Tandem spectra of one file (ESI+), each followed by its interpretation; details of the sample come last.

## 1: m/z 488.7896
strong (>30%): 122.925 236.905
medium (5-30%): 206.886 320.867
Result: Reads as inorganic or metal-containing ion. Estimated probability 0.80. It comes off at 56 s.

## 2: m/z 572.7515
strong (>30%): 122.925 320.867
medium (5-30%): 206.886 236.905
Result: Reads as inorganic or metal-containing ion. Estimated probability 0.80. It comes off at 57 s.

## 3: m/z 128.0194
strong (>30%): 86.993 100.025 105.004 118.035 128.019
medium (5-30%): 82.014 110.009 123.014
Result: Reads as magnesium adduct ion (MgC3H6NO3+). Estimated probability 0.73. It comes off at 57 s.

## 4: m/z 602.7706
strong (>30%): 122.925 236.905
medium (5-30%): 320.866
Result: Reads as inorganic or metal-containing ion. Estimated probability 0.80. It comes off at 59 s.

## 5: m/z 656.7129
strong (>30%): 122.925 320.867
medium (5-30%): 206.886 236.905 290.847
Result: Reads as inorganic or metal-containing ion. Estimated probability 0.80. It comes off at 59 s.

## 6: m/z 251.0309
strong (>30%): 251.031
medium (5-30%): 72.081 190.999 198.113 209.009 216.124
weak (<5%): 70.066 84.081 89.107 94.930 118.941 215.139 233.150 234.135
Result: Tentative composition C9H9KN4NaO+. This ion alone may not settle the call. It comes off at 60 s.

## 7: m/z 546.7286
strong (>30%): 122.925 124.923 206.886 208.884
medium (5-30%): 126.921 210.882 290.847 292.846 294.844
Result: Reads as inorganic or metal-containing ion. Estimated probability 0.80. It comes off at 61 s.

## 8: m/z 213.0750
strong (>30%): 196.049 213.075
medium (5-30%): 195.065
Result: [M+K]+ of C6H14N4O2, probably Arginine, NC(N)=NCCCC(N)C(=O)O. Likely class: Carboxylic acids and derivatives. This ion alone may not settle the call. Estimated probability 0.79. It comes off at 62 s.
Peaks:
- 213.075: C6H14KN4O2+ precursor
- 196.049: C6H11KN3O2+ loss of NH3
- 195.065: C6H12KN4O+ loss of H2O

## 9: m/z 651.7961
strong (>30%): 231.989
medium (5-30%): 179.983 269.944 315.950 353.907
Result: Reads as inorganic or metal-containing ion. Estimated probability 0.80. It comes off at 63 s.

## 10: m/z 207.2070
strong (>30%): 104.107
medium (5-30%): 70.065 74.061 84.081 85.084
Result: Tentative composition C10H27N2O2+. Estimated probability 0.77. It comes off at 64 s.
Peaks:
- 104.107: C5H14NO+ loss of C5H13NO
- 84.081: C5H10N+ loss of C5H17NO2
- 74.061: C3H8NO+ loss of C7H19NO
- 70.065: C4H8N+ loss of C6H19NO2

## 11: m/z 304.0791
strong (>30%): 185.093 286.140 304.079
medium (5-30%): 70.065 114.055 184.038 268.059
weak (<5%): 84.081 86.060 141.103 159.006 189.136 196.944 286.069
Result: Ion formula C10H19KNO7+; adduct and structure open. This ion alone may not settle the call. It comes off at 64 s.

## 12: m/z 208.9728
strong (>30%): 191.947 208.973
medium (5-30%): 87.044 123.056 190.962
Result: Reads as inorganic or metal-containing ion. A better scan would help confirm this. Estimated probability 0.78. It comes off at 65 s.

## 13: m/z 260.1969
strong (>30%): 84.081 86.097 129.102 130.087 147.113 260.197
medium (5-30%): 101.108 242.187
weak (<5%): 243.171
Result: C12H26N3O3+; most likely C12H25N3O3 as [M+H]+. No structure assigned. Likely class: Carboxylic acids and derivatives. Estimated probability 1.00. It comes off at 67 s.
Structure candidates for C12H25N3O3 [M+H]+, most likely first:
- isoleucyl-lysine, CCC(C)C(N)C(=O)NC(CCCCN)C(=O)O, p=20%
- leucyllysine, CC(C)CC(N)C(=O)NC(CCCCN)C(=O)O, p=12%
- something else, p=68%
Peaks:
- 260.197: C12H26N3O3+ precursor
- 243.171: C12H23N2O3+ loss of NH3
- 242.187: C12H24N3O2+ loss of H2O
- 147.113: C6H15N2O2+ loss of C6H11NO
- 130.087: C6H12NO2+ loss of C6H14N2O
- 129.102: C6H13N2O+ loss of C6H13NO2
- 101.108: C5H13N2+ loss of C7H13NO3
- 86.097: C5H12N+ loss of C7H14N2O3
- 84.081: C5H10N+ loss of C7H16N2O3

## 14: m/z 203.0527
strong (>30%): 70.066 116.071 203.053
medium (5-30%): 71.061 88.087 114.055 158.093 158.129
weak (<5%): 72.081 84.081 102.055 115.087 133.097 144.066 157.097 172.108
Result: Small ions: 71.061 C3H7N2+. It comes off at 68 s.

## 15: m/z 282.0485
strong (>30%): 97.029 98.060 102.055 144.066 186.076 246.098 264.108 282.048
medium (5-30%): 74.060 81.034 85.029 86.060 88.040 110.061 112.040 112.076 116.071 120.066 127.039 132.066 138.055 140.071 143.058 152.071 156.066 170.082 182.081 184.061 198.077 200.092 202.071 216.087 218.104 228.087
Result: Small ions: 144.066 C6H10NO3+, 132.066 C5H10NO3+, 127.039 C6H7O3+, 120.066 C4H10NO3+, 116.071 C5H10NO2+, 112.040 C5H6NO2+, 102.055 C4H8NO2+, 98.060 C5H8NO+, 97.029 C5H5O2+, 88.040 C3H6NO2+, 86.060 C4H8NO+, 85.029 C4H5O2+, 81.034 C5H5O+, 74.060 C3H8NO+. It comes off at 68 s.

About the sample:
Species: Solanum lycopersicum
Instrument: Q Exactive
Preparation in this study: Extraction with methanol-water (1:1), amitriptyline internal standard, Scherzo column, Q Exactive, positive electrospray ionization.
Run details: method: Scherzo column, positive ESI, Q Exactive; material: Seed; extract: methanol-water (1:1)
Project: Tomato Endophyte Positive Mode
Tags: Tomato, Endophyte
